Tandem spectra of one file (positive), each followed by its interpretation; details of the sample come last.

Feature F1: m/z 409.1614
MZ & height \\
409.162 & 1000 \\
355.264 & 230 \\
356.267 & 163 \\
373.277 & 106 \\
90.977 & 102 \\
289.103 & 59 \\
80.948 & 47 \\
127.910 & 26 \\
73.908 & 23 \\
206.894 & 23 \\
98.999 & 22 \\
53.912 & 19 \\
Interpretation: Ion formula C22H26NaO6+; adduct and structure open. Another ion of the same compound would help confirm this. RT 332 s.

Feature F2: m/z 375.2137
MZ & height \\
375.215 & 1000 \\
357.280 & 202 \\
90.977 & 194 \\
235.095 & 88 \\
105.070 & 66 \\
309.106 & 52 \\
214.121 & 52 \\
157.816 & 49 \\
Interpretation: C20H32NaO5+; most likely C20H32O5 as [M+Na]+. No structure assigned. RT 320 s.

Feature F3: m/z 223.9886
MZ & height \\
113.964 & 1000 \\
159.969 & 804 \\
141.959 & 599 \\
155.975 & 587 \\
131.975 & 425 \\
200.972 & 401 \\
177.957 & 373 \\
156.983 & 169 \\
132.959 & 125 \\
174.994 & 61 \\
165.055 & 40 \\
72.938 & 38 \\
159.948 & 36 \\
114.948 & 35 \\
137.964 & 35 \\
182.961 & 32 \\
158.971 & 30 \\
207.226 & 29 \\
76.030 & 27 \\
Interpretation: Likely inorganic or metal-containing ion. RT 318 s.

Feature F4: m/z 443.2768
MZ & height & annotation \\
443.278 & 1000 & C25H40NaO5+ (precursor) \\
85.028 & 286 & C4H5O2+ \\
110.936 & 48 &  \\
250.940 & 40 &  \\
86.032 & 37 &  \\
Interpretation: Tentatively COC(=O)CCC(C)C1CCC2C3C(=O)CC4CC(O)CCC4(C)C3CC(O)C12C (C25H40O5, [M+Na]+). Another ion of the same compound would help confirm this. RT 320 s.

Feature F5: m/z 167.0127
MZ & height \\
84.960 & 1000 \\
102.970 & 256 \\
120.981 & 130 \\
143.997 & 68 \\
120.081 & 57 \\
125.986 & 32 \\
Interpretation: Likely inorganic or metal-containing ion. RT 333 s.

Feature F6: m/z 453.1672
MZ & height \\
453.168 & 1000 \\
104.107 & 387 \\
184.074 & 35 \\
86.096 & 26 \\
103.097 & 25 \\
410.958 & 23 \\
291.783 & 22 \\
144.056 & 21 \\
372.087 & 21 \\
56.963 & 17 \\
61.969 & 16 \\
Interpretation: Best ion formula, uncertain: C24H30KO6+. Another ion of the same compound would help confirm this. RT 331 s.

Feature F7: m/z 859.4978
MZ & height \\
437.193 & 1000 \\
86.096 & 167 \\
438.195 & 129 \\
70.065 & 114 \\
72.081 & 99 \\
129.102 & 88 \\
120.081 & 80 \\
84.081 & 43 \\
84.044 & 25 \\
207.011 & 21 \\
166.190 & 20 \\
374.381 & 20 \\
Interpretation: Small ions: 129.102 C6H13N2O+, 120.081 C8H10N+, 86.096 C5H12N+, 72.081 C4H10N+, 70.065 C4H8N+. RT 332 s.

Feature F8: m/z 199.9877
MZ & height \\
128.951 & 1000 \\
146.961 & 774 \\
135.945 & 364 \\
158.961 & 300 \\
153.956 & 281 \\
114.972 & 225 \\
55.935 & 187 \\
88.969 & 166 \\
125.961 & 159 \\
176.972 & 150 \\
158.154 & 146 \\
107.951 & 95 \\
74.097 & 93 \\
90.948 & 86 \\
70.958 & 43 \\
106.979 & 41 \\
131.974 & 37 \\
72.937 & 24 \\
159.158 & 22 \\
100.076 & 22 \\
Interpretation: Likely inorganic or metal-containing ion. RT 319 s.

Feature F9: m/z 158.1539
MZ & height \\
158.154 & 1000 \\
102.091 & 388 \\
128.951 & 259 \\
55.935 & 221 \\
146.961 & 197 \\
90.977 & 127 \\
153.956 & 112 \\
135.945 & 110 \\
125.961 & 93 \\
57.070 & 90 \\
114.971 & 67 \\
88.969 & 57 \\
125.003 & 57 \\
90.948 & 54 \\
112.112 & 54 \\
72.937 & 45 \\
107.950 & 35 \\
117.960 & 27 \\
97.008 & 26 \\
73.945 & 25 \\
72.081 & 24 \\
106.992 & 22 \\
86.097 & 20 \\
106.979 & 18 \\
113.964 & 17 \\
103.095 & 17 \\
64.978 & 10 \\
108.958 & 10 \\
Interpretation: C9H20NO+; most likely C9H19NO as [M+H]+. No structure assigned. RT 333 s.

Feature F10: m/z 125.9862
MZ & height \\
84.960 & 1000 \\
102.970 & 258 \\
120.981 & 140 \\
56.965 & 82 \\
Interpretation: Probably not a sample metabolite as such: calcium adduct ion, CaC3H4NO2+. RT 332 s.

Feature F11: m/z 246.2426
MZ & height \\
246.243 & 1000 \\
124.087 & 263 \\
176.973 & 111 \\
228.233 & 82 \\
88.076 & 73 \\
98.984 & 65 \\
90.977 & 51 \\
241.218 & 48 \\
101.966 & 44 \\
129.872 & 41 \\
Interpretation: Ion formula C14H32NO2+; adduct and structure open. RT 334 s.

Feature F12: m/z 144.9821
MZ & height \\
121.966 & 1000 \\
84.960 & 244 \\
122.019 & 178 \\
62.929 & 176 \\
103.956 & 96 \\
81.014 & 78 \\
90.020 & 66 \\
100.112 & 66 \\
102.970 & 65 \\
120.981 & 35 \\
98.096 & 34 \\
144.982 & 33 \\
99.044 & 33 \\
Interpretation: Likely inorganic or metal-containing ion. RT 323 s.

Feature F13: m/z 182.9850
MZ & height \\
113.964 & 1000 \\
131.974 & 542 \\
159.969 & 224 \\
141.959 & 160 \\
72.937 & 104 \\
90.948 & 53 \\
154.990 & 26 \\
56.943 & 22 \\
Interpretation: Likely inorganic or metal-containing ion. RT 320 s.

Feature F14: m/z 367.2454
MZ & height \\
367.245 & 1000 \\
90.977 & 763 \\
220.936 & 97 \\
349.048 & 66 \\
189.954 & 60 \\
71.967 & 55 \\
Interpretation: Best ion formula, uncertain: C19H36NaO5+. Another ion of the same compound would help confirm this. RT 326 s.

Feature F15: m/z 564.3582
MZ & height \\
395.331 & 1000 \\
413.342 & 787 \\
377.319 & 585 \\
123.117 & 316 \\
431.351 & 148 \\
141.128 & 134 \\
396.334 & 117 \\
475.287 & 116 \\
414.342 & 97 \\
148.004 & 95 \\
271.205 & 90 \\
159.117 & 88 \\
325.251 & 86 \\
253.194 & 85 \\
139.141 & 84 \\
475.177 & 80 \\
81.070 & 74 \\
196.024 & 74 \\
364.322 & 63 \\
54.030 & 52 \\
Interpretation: C28H54NO8S+; most likely C28H50O8S as [M+NH4]+. No structure assigned. RT 327 s.
